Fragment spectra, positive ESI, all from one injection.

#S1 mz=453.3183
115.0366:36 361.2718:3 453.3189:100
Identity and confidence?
Likely formula C24H46O6 ([M+Na]+, ion C24H46NaO6+). Estimated probability 0.70. Elutes at 393 s.
Possible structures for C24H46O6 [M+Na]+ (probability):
- Sorbitan stearate, CCCCCCCCCCCCCCCCCC(=O)OCC(O)C1OCC(O)C1O, p=47%
- other, p=53%

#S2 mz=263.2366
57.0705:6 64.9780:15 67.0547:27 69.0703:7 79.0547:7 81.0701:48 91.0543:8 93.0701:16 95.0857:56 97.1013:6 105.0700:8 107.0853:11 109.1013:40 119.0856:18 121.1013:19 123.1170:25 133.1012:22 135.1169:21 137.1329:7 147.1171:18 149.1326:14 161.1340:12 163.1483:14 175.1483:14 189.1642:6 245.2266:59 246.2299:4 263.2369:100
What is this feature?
Mass differences fit H2O to 245.2266. Ion formula C18H31O+; adduct and structure open. Estimated probability 1.00. Elutes at 394 s.

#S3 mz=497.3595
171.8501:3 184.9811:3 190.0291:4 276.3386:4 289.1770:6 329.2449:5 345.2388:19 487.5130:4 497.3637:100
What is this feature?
Tentative formulas, best first: C27H49N2O6+ 0.09. Elutes at 396 s.

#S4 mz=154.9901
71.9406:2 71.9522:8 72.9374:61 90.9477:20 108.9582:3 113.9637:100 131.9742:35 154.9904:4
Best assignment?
Reads as inorganic or metal-containing ion. Estimated probability 0.80. Elutes at 399 s.

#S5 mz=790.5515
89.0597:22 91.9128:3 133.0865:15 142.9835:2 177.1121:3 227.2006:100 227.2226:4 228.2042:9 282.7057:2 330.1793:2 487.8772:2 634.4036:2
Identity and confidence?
[M+NH4]+ of C38H76O15; probably CCCCCCCCCCCC(=O)OCCOCCOCCOCCOCCOCCOCCOCCOCCOCCOCCOCCOCCO or a near isomer. Estimated probability 0.72. Elutes at 399 s.
Possible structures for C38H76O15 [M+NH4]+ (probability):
- CCCCCCCCCCCC(=O)OCCOCCOCCOCCOCCOCCOCCOCCOCCOCCOCCOCCOCCO, p=72%
- other, p=28%

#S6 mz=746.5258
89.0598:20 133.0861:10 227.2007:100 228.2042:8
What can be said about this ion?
[M+NH4]+ of C36H72O14; probably CCCCCCCCCCCC(=O)OCCOCCOCCOCCOCCOCCOCCOCCOCCOCCOCCOCCO or a near isomer. Estimated probability 0.71. Elutes at 399 s.
Possible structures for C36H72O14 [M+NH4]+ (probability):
- CCCCCCCCCCCC(=O)OCCOCCOCCOCCOCCOCCOCCOCCOCCOCCOCCOCCO, p=71%
- other, p=29%

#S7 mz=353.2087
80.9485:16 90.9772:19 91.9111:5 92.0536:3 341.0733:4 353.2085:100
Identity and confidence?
Best ion formula, uncertain: C21H30NaO3+. Elutes at 400 s.

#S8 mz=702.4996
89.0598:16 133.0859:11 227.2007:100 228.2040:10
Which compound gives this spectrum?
[M+NH4]+ of C34H68O13; probably CCCCCCCCCCCC(=O)OCCOCCOCCOCCOCCOCCOCCOCCOCCOCCOCCO or a near isomer. Likely class: Fatty Acyls. Estimated probability 0.75. Elutes at 401 s.
Possible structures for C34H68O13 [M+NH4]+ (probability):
- CCCCCCCCCCCC(=O)OCCOCCOCCOCCOCCOCCOCCOCCOCCOCCOCCO, p=75%
- other, p=25%

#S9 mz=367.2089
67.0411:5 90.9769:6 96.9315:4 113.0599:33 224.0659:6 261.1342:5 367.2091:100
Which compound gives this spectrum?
Best ion formula, uncertain: C18H32NaO6+. Estimated probability 0.75. Elutes at 401 s.

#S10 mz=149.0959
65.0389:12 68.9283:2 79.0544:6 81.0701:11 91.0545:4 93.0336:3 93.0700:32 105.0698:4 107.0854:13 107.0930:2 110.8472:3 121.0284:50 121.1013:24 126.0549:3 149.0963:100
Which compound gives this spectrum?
Mass differences fit CO to 121.1013, C2H2O to 107.0854. Ion formula C10H13O+; adduct and structure open. Estimated probability 1.00. Elutes at 403 s.
Possible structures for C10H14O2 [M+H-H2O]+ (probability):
- Perillic acid, C=C(C)C1CC=C(C(=O)O)CC1, p=46%
- other, p=54%

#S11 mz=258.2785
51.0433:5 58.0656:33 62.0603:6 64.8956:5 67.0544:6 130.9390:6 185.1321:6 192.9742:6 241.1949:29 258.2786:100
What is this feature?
Best ion formula, uncertain: C16H36NO+. Elutes at 404 s.

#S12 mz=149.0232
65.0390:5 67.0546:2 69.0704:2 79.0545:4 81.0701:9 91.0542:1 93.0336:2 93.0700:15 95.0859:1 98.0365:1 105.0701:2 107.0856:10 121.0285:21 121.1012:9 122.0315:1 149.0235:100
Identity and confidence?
Mass differences fit CO to 121.0285. Ion formula C8H5O3+; adduct and structure open. Possibly formed in the source. Elutes at 405 s.

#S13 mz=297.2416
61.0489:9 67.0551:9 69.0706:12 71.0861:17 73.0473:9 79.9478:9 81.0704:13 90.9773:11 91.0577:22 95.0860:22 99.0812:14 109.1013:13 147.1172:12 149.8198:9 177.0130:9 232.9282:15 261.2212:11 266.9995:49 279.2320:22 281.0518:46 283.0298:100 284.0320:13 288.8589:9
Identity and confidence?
Mass differences fit H2O to 279.2320, 2 H2O to 261.2212. Ion formula C18H33O3+; adduct and structure open. This scan alone may not settle the call. Much of the strong signal is not assigned to this ion. Elutes at 407 s.

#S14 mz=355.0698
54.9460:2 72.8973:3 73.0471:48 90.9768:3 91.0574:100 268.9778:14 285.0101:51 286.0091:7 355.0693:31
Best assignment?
Reads as siloxane background ion. Estimated probability 0.95. Elutes at 407 s.

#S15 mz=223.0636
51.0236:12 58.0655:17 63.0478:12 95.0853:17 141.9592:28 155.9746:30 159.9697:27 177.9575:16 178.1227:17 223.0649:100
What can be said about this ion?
Reads as inorganic or metal-containing ion. This scan alone may not settle the call. Estimated probability 0.78. Elutes at 407 s.

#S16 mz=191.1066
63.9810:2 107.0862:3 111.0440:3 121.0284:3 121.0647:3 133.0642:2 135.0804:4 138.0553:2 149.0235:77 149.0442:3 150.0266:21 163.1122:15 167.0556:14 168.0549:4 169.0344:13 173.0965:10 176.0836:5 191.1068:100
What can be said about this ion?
Mass differences fit H2O to 173.0965, CO to 163.1122. Best ion formula, uncertain: C12H15O2+. This scan alone may not settle the call. Elutes at 408 s.

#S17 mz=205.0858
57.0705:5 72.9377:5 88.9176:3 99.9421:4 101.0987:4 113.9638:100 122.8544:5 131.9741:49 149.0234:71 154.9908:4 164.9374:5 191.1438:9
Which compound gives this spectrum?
Mass differences fit C4H8 to 149.0234. Ion formula C12H13O3+; adduct and structure open. Much of the strong signal is not assigned to this ion. Elutes at 408 s.

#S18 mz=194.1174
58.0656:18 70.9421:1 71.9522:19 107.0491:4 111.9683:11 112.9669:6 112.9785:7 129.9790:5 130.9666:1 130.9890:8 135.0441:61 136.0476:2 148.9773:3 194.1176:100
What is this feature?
Mass differences fit C3H9N to 135.0441. Likely formula C11H16NO2 ([M]+, ion C11H16NO2+). Estimated probability 0.81. Elutes at 410 s.
Possible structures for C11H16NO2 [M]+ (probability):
- (4-carboxyphenyl)methyl-trimethylazanium, C[N+](C)(C)Cc1ccc(C(=O)O)cc1, p=48%
- (3-carboxyphenyl)methyl-trimethylazanium, C[N+](C)(C)Cc1cccc(C(=O)O)c1, p=3%
- other, p=49%

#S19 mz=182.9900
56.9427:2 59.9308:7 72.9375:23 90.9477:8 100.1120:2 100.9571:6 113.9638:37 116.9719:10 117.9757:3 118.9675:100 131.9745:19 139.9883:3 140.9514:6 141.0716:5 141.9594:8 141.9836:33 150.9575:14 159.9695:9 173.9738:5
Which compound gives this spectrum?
Reads as inorganic or metal-containing ion. Estimated probability 0.80. Elutes at 411 s.

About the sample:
Sample origin: Rattus norvegicus
Acquired on: Q Exactive
Preparation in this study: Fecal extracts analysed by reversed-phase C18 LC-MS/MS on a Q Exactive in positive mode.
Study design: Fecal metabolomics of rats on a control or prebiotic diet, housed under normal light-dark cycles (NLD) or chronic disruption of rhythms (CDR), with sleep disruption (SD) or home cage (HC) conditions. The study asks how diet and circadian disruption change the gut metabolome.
Setting: normal light-dark cycle
Material: feces
Treatment: control diet
Dataset: ONR Primary - Rat - fecal
